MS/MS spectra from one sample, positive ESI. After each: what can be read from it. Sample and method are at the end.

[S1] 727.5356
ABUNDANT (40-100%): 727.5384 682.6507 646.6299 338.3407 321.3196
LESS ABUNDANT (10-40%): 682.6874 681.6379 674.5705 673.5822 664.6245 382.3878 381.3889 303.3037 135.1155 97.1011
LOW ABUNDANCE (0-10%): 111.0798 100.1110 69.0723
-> Tentative composition C41H75O10+. Another ion of the same compound would help confirm this. Much of the strong signal is not assigned to this ion. RT 586 s.

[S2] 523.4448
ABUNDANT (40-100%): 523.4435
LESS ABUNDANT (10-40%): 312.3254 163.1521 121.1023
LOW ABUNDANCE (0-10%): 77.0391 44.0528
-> Fragments with one fitting formula: 121.1023 C9H13+, 77.0391 C6H5+. No confident formula. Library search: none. RT 584 s.

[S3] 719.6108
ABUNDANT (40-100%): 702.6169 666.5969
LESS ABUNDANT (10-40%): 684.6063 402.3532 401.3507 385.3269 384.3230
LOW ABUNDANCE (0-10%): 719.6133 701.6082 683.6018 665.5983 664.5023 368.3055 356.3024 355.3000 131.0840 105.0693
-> Tentative composition C42H84KN2O4+. Another ion of the same compound would help confirm this. RT 596 s.

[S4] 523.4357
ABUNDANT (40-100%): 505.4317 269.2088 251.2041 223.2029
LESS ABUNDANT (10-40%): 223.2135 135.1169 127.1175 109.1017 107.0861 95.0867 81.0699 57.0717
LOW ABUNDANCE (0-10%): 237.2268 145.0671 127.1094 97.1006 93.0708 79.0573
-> Ion formula C32H59O5+; adduct and structure open. Another ion of the same compound would help confirm this. RT 598 s.

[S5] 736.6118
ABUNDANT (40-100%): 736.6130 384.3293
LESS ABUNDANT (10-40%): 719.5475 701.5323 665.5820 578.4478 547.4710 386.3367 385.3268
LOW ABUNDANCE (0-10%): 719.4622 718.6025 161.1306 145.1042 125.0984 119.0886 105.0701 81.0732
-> Neutral losses: H2O to 718.6025. Fragments with one fitting formula: 105.0701 C8H9+. No confident formula. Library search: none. RT 585 s.

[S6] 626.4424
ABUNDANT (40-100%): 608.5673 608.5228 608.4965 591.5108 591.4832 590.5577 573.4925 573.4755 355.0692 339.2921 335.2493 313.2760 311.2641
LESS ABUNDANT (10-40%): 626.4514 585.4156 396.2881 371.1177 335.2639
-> No confident formula. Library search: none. RT 609 s.

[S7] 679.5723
ABUNDANT (40-100%): 661.6354 661.6105 661.3666 643.6070 548.4348 435.3584 407.3588 [C23H48N2NaO2+] 245.1851 86.0966 [C5H12N+]
LESS ABUNDANT (10-40%): 679.5760 [precursor] 679.5630 661.5264 661.4992 626.4904 453.3630 379.3624 [C22H48N2NaO+] 227.1673 199.1811 [C11H23N2O+]
-> Ion C42H76N2NaO3+, likely [M+Na]+ of C42H76N2O3; structure open. Likely class: Fatty Acyls. Another ion of the same compound would help confirm this. Confidence 0.77. RT 579 s.

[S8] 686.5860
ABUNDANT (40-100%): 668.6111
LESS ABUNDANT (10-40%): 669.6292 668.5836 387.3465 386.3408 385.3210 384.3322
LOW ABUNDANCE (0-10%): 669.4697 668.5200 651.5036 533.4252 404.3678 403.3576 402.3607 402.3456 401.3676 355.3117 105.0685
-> Tentative composition C42H81KNO3+. Another ion of the same compound would help confirm this. RT 579 s.

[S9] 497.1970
ABUNDANT (40-100%): 497.1949 [precursor]
LESS ABUNDANT (10-40%): 465.3621 231.0656 [C13H11O4+]
-> Ion C29H30NaO6+, likely [M+Na]+ of C29H30O6; structure open. Another ion of the same compound would help confirm this. Confidence 0.84. RT 602 s.

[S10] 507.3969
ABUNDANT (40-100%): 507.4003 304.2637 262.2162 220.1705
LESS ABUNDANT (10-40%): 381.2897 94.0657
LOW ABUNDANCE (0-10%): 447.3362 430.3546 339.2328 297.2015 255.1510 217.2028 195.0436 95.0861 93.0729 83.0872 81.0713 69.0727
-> Fragments with one fitting formula: 94.0657 C6H8N+. Ranked ion formulas (unconfirmed): C33H51N2O2+ (score 0.09, explains 81%). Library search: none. RT 589 s.

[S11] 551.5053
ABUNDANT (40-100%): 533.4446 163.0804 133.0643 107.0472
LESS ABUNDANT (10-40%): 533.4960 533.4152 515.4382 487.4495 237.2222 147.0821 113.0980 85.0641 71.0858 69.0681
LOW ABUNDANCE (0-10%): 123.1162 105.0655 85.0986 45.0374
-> Tentative composition C35H67O4+. Another ion of the same compound would help confirm this. RT 616 s.

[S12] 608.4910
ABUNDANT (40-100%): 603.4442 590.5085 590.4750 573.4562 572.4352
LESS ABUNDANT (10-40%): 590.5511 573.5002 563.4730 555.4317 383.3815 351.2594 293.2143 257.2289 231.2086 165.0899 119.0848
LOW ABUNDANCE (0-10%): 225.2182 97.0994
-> Neutral losses: H2O + NH3 to 573.4562, CH3NO to 563.4730. No confident formula. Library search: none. RT 582 s.

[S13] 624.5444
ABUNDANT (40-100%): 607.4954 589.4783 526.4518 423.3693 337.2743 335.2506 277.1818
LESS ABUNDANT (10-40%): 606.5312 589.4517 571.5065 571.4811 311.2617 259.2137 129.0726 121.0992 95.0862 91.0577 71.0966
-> Neutral losses: H2O to 606.5312. Fragments with one fitting formula: 95.0862 C7H11+. No confident formula. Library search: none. RT 585 s.

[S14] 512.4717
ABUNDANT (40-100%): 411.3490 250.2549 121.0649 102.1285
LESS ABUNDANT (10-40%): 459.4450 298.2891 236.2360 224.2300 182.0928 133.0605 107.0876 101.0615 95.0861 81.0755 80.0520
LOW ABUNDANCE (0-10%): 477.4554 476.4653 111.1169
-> Fragments with one fitting formula: 111.1169 C8H15+, 102.1285 C6H16N+, 95.0861 C7H11+. Ranked ion formulas (unconfirmed): C31H62NO4+ (score 0.16, explains 66%). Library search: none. RT 619 s.

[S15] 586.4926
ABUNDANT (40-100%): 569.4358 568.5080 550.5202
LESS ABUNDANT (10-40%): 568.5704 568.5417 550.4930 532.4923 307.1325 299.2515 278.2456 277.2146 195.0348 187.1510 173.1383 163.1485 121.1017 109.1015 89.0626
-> Fragments with one fitting formula: 173.1383 C7H17N4O+, 163.1485 C12H19+, 121.1017 C9H13+, 109.1015 C8H13+. No confident formula. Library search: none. RT 583 s.

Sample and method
Source given for the study: unidentified soil organisms
Mass spectrometer: TripleTOF 5600
Sample metadata: method: positive mode, TripleTOF 5600; material: soil
Data set: Nitrogen deposition soil samples
